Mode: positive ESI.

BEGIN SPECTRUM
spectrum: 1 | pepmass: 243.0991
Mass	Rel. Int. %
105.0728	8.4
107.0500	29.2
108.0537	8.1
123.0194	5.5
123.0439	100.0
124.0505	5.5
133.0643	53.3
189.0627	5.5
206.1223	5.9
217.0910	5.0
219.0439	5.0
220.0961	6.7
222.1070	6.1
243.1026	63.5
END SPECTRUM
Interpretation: Tentative composition C15H15O3+. Observed at 271 s.
Fragment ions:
107.0500: C7H7O+
123.0439: C7H7O2+
133.0643: C9H9O+
243.1026: precursor
Structure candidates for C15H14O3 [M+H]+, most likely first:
Equol, Oc1ccc(C2COc3cc(O)ccc3C2)cc1, p=35%
3-(3-hydroxyphenyl)-3,4-dihydro-2H-1-benzopyran-7-ol, Oc1cccc(C2COc3cc(O)ccc3C2)c1, p=9%
none of these, p=56%

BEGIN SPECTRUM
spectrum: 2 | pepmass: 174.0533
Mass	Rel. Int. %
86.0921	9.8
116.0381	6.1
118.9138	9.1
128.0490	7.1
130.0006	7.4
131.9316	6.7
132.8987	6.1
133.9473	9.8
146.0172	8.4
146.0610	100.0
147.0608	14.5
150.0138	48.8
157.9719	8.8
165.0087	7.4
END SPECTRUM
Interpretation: Tentative composition C10H8NO2+. This scan alone may not settle the call. Observed at 159 s.
Fragment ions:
128.0490: C9H6N+ (loss of CH2O2)
146.0610: C9H8NO+ (loss of CO)
Structure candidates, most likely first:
N-Phenylmaleimide, O=C1C=CC(=O)N1c1ccccc1 as [M+H]+, p=6%
(2-oxo-2,3-dihydro-1H-indol-3-yl)acetic acid, O=C(O)CC1C(O)=Nc2ccccc21 as [M+H-H2O]+, p=4%
none of these, p=90%

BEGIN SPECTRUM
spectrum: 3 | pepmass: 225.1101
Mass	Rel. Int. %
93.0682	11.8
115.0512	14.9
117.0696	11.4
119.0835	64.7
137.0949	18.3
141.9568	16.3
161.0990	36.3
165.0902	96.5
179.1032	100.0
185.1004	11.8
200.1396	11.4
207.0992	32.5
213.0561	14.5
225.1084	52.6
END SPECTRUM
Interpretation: Neutral losses: H2O to 207.0992, CH2O2 to 179.1032, C2H4O2 to 165.0902, C5H8O4 to 93.0682. Tentative formulas, best first: C10H18NaO4+ (score 0.12, explains 64%). Observed at 169 s.

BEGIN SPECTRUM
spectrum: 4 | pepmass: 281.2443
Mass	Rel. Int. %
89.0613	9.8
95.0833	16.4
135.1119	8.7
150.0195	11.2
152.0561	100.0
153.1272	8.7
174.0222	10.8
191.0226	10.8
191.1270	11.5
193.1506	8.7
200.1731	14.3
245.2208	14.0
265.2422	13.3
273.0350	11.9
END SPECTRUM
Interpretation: The ion is C18H33O2+. This scan alone may not settle the call. Some main peaks are unassigned, so the spectrum may be mixed. Observed at 65 s.

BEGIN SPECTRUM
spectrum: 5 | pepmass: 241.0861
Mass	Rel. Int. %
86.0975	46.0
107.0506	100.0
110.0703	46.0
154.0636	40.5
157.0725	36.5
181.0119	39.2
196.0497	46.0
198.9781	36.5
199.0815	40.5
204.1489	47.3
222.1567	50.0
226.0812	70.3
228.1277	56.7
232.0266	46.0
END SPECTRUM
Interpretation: Small ions: 86.0975 C5H12N+. Commonly read as 86.0975 (leucine or isoleucine immonium), though other structures fit. Observed at 182 s.

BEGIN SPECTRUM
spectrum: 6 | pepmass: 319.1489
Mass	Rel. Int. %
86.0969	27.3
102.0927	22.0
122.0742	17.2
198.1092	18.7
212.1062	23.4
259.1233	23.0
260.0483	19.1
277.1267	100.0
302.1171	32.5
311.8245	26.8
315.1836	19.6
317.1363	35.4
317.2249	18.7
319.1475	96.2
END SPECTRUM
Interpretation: Tentative composition C14H19N6O3+. This scan alone may not settle the call. Observed at 137 s.

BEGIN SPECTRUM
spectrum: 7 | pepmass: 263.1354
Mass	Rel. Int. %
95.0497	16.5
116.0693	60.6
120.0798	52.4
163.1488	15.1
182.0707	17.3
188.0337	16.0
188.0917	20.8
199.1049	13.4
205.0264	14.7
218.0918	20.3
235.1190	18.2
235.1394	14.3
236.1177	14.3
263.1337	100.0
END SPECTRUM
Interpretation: Neutral losses: CO to 235.1394. Small ions: 116.0693 C5H10NO2+. Observed at 148 s.

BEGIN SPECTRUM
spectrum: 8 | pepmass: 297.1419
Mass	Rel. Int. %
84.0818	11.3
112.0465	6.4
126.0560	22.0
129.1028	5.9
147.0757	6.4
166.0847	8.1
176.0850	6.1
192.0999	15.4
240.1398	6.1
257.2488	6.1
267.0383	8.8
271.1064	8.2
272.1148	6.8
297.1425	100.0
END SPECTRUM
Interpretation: Tentative composition C14H21N2O5+. This scan alone may not settle the call. Observed at 114 s.

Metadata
Species: Mus musculus
MS platform: maXis
Time: 2 months
Method: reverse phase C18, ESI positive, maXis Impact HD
Antibiotics: none
Material: feces
Treatment: normal chow diet
Extract: ethanol-water (9:1)
Strain: C57Bl/6
Study: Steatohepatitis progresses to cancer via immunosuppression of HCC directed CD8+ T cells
